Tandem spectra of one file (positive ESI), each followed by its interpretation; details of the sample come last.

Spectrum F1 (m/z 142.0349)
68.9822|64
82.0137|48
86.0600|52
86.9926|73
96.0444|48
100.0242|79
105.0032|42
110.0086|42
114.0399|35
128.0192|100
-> Reads as magnesium adduct ion (MgC4H8NO3+). RT 0.3 min.

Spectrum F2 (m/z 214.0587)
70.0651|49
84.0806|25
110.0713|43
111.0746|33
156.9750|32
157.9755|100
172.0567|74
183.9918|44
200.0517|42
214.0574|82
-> Ion formula probably C6H13KN3O3+. Another ion of the same compound would help confirm this. RT 0.3 min.

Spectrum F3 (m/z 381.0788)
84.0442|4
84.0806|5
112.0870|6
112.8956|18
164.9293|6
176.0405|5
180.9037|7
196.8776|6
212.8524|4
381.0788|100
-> Reads as inorganic or metal-containing ion. A better scan would help confirm this. RT 0.3 min.

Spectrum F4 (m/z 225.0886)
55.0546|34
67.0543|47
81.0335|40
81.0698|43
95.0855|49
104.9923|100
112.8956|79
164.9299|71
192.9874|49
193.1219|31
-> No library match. Formula: undetermined. Low-mass fragments fit 95.0855 C7H11+, 81.0698 C6H9+, 81.0335 C5H5O+, 67.0543 C5H7+, 55.0546 C4H7+. RT 0.3 min.

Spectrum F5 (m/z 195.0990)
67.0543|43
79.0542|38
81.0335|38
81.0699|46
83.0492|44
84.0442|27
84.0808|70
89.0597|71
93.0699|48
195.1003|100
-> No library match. Formula: undetermined. Low-mass fragments fit 89.0597 C4H9O2+, 84.0808 C5H10N+, 83.0492 C5H7O+, 81.0699 C6H9+, 67.0543 C5H7+. Commonly read as 89.0597 (polyethylene glycol unit), 84.0808 (lysine or pipecolate immonium), though other structures fit. RT 0.4 min.

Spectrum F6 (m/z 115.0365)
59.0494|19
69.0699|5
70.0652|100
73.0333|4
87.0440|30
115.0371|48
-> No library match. Formula: undetermined. Low-mass fragments fit 59.0494 C3H7O+. RT 0.4 min.

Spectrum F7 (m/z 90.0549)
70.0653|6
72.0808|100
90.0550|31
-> Composition C3H8NO2+; not identified further. Much of the strong signal is not assigned to this ion. RT 0.4 min.

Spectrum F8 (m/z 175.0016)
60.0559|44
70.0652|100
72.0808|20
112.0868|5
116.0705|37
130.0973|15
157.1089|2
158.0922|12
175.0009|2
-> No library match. Formula: undetermined. RT 0.4 min.

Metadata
Species: Mus musculus
MS platform: Q Exactive
Study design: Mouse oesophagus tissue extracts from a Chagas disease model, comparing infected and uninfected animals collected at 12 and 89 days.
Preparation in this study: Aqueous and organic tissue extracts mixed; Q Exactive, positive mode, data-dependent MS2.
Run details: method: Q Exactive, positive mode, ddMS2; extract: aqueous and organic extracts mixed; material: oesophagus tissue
Study: Mice GIMap Oesophagus Positive
MassIVE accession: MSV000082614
